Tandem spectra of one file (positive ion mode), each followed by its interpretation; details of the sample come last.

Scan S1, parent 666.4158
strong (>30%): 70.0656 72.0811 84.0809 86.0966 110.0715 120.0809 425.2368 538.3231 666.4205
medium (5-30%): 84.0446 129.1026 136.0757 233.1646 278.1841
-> Ion C30H57N7NaO8+, likely [M+Na]+ of C30H57N7O8; structure open. Class: Carboxylic acids and derivatives. This ion alone may not settle the call. RT 174 s.
Fragment ions: 70.0656 = C4H8N+ | 72.0811 = C4H10N+ | 84.0446 = C4H6NO+ | 84.0809 = C5H10N+ | 86.0966 = C5H12N+ | 110.0715 = C5H8N3+ | 120.0809 = C8H10N+ | 129.1026 = C6H13N2O+ | 136.0757 = C8H10NO+ | 233.1646 = C14H21N2O+ | 278.1841 = C13H25N3NaO2+ | 666.4205 = C30H57N7NaO8+ precursor

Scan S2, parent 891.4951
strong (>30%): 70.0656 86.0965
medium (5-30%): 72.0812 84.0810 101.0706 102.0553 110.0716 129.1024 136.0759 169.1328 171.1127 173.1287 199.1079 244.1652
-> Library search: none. No confident formula. By mass alone: 173.1287 C8H17N2O2+, 136.0759 C8H10NO+, 129.1024 C6H13N2O+, 110.0716 C5H8N3+, 102.0553 C4H8NO2+, 101.0706 C4H9N2O+, 86.0965 C5H12N+, 84.0810 C5H10N+, 72.0812 C4H10N+, 70.0656 C4H8N+. Often a marker: 110.0716 (histidine immonium), 86.0965 (leucine or isoleucine immonium), 84.0810 (lysine or pipecolate immonium); isomers are possible. RT 186 s.

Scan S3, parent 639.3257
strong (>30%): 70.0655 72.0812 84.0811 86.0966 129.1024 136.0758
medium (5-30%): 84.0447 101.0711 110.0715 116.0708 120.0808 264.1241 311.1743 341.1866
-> Ion C30H47N4O11+, likely [M+H]+ of C30H46N4O11; structure open. This scan alone may not settle the call. RT 166 s.
Ranked candidates for C30H46N4O11 [M+H]+: CC(C)CC(NC(=O)C(NCC(=O)C(O)C(O)C(O)CO)C(C)O)C(=O)NC(Cc1ccccc1)C(=O)N1CCCC1C(=O)O (in silico) 0.08 | CCC(C)C(NC(=O)C(NCC(=O)C(O)C(O)C(O)CO)C(C)O)C(=O)NC(Cc1ccccc1)C(=O)N1CCCC1C(=O)O (in silico) 0.07 | not listed 0.85
Fragment ions: 70.0655 = C4H8N+ | 72.0812 = C4H10N+ | 84.0447 = C4H6NO+ | 84.0811 = C5H10N+ | 86.0966 = C5H12N+ | 101.0711 = C4H9N2O+ | 110.0715 = C5H8N3+ | 116.0708 = C5H10NO2+ | 120.0808 = C8H10N+ | 129.1024 = C6H13N2O+ | 136.0758 = C8H10NO+ | 264.1241 = C14H18NO4+ | 311.1743 = C16H25NO5+• | 341.1866 = C20H25N2O3+

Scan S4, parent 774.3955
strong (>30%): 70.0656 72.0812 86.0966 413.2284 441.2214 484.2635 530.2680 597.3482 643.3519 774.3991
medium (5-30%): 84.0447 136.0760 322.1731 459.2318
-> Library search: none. No confident formula. By mass alone: 136.0760 C8H10NO+, 86.0966 C5H12N+, 84.0447 C4H6NO+, 72.0812 C4H10N+, 70.0656 C4H8N+. Often a marker: 136.0760 (tyrosine immonium), 86.0966 (leucine or isoleucine immonium), 84.0447 (glutamate or glutamine fragment); isomers are possible. RT 173 s.

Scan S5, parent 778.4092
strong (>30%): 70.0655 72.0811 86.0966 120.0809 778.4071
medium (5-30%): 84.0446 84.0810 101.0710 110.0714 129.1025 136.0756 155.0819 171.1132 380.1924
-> Best ion formula, uncertain: C35H56N9O11+. This ion alone may not settle the call. RT 170 s.
Fragment ions: 70.0655 = C4H8N+ | 72.0811 = C4H10N+ | 84.0446 = C4H6NO+ | 84.0810 = C5H10N+ | 86.0966 = C5H12N+ | 101.0710 = C4H9N2O+ | 110.0714 = C5H8N3+ | 120.0809 = C8H10N+ | 129.1025 = C6H13N2O+ | 136.0756 = C8H10NO+ | 155.0819 = C7H11N2O2+ | 171.1132 = C8H15N2O2+ | 778.4071 = C35H56N9O11+ precursor

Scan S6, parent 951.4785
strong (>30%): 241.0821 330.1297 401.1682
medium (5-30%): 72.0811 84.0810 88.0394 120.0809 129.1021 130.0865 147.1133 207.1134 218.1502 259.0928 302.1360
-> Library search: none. No confident formula. By mass alone: 147.1133 C6H15N2O2+, 130.0865 C6H12NO2+, 120.0809 C8H10N+, 88.0394 C3H6NO2+, 84.0810 C5H10N+, 72.0811 C4H10N+. Often a marker: 120.0809 (phenylalanine immonium), 84.0810 (lysine or pipecolate immonium); isomers are possible. RT 172 s.

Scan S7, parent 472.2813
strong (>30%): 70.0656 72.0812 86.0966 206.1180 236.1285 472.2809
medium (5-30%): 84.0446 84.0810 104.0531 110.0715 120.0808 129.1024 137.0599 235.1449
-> Ion C26H38N3O5+, likely [M+H]+ of C26H37N3O5; structure open. Class: Phenols. This scan alone may not settle the call. RT 169 s.
Ranked candidates for C26H37N3O5 [M+H]+: COc1cc(CCC(=O)NCCCN(CCCCN)C(=O)CCc2ccc(O)cc2)ccc1O (in silico) 0.10 | COc1cc(CCC(=O)N(CCCCN)CCCNC(=O)CCc2ccc(O)cc2)ccc1O (in silico) 0.04 | not listed 0.86
Fragment ions: 70.0656 = C4H8N+ | 72.0812 = C4H10N+ | 84.0446 = C4H6NO+ | 84.0810 = C5H10N+ | 86.0966 = C5H12N+ | 110.0715 = C5H8N3+ | 120.0808 = C8H10N+ | 129.1024 = C6H13N2O+ | 137.0599 = C8H9O2+ | 206.1180 = C12H16NO2+ | 235.1449 = C13H19N2O2+ | 236.1285 = C13H18NO3+ | 472.2809 = C26H38N3O5+ precursor

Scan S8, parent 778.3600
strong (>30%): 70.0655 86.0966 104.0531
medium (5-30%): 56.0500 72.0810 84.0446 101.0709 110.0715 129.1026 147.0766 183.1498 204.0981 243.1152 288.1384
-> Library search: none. No confident formula. By mass alone: 147.0766 C5H11N2O3+, 129.1026 C6H13N2O+, 110.0715 C5H8N3+, 101.0709 C4H9N2O+, 86.0966 C5H12N+, 84.0446 C4H6NO+, 72.0810 C4H10N+, 70.0655 C4H8N+, 56.0500 C3H6N+. Often a marker: 86.0966 (leucine or isoleucine immonium), 84.0446 (glutamate or glutamine fragment), 70.0655 (proline immonium); isomers are possible. RT 164 s.

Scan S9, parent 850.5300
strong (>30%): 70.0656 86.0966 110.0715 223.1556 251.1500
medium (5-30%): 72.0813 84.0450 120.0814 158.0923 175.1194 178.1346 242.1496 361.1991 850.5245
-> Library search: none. No confident formula. By mass alone: 158.0923 C6H12N3O2+, 120.0814 C8H10N+, 110.0715 C5H8N3+, 86.0966 C5H12N+, 84.0450 C4H6NO+, 72.0813 C4H10N+, 70.0656 C4H8N+. Often a marker: 110.0715 (histidine immonium), 86.0966 (leucine or isoleucine immonium), 70.0656 (proline immonium); isomers are possible. RT 168 s.

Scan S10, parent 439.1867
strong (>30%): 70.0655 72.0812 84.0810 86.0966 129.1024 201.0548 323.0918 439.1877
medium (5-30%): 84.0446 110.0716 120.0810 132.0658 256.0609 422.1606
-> Ion C24H27N2O6+, likely [M+H]+ of C24H26N2O6; structure open. This scan alone may not settle the call. RT 175 s.
Fragment ions: 70.0655 = C4H8N+ | 72.0812 = C4H10N+ | 84.0446 = C4H6NO+ | 84.0810 = C5H10N+ | 86.0966 = C5H12N+ | 120.0810 = C8H10N+ | 129.1024 = C6H13N2O+ | 132.0658 = C5H10NO3+ | 201.0548 = C12H9O3+ | 256.0609 = C14H10NO4+ | 323.0918 = C19H15O5+ | 422.1606 = C24H24NO6+ loss of NH3 | 439.1877 = C24H27N2O6+ precursor

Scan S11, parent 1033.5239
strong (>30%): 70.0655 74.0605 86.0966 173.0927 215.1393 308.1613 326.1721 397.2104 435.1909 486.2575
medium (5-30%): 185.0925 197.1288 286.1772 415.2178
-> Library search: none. No confident formula. By mass alone: 173.0927 C7H13N2O3+, 86.0966 C5H12N+, 74.0605 C3H8NO+, 70.0655 C4H8N+. Often a marker: 86.0966 (leucine or isoleucine immonium), 70.0655 (proline immonium); isomers are possible. RT 189 s.

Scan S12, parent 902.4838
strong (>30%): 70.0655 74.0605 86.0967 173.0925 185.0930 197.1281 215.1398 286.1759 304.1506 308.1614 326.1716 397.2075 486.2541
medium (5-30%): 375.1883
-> Best ion formula, uncertain: C39H68N9O15+. RT 168 s.
Fragment ions: 70.0655 = C4H8N+ | 74.0605 = C3H8NO+ | 86.0967 = C5H12N+ | 173.0925 = C7H13N2O3+ | 185.0930 = C8H13N2O3+ | 197.1281 = C10H17N2O2+ | 215.1398 = C10H19N2O3+ | 286.1759 = C13H24N3O4+ | 304.1506 = C12H22N3O6+

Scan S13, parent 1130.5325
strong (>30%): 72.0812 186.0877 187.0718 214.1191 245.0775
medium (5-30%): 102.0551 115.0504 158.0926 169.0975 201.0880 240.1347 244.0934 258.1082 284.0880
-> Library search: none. No confident formula. By mass alone: 169.0975 C8H13N2O2+, 158.0926 C6H12N3O2+, 115.0504 C4H7N2O2+, 102.0551 C4H8NO2+, 72.0812 C4H10N+. RT 162 s.

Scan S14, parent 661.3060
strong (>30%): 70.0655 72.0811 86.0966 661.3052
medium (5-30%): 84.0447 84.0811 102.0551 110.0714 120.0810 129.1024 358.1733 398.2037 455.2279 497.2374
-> Ion C30H46N4NaO11+, likely [M+Na]+ of C30H46N4O11; structure open. This scan alone may not settle the call. RT 184 s.
Ranked candidates for C30H46N4O11 [M+Na]+: CC(C)CC(NC(=O)C(NCC(=O)C(O)C(O)C(O)CO)C(C)O)C(=O)NC(Cc1ccccc1)C(=O)N1CCCC1C(=O)O (in silico) 0.07 | CC(C)CC(NC(=O)C1CCCN1C(=O)C(NCC(=O)C(O)C(O)C(O)CO)C(C)O)C(=O)NC(Cc1ccccc1)C(=O)O (in silico) 0.05 | not listed 0.88
Fragment ions: 70.0655 = C4H8N+ | 72.0811 = C4H10N+ | 84.0447 = C4H6NO+ | 84.0811 = C5H10N+ | 86.0966 = C5H12N+ | 102.0551 = C4H8NO2+ | 110.0714 = C5H8N3+ | 120.0810 = C8H10N+ | 129.1024 = C6H13N2O+ | 358.1733 = C17H25N3NaO4+ | 398.2037 = C16H32NO10+ | 661.3052 = C30H46N4NaO11+ precursor

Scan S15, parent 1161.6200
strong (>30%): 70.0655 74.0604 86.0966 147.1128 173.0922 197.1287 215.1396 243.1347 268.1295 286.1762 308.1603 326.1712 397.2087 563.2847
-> Best ion formula, uncertain: C50H89N12O17S+. RT 170 s.
Fragment ions: 70.0655 = C4H8N+ | 74.0604 = C3H8NO+ | 86.0966 = C5H12N+ | 147.1128 = C6H15N2O2+ | 173.0922 = C7H13N2O3+ | 215.1396 = C10H19N2O3+

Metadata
Species: Mus musculus
Acquired on: Q Exactive
Preparation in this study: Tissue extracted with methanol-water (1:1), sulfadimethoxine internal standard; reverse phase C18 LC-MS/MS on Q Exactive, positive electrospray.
Method: reverse phase C18, positive ESI, Q Exactive
Material: colon
Extract: methanol-water (1:1)
Data set: ABX 3D Mouse Plates 1-16
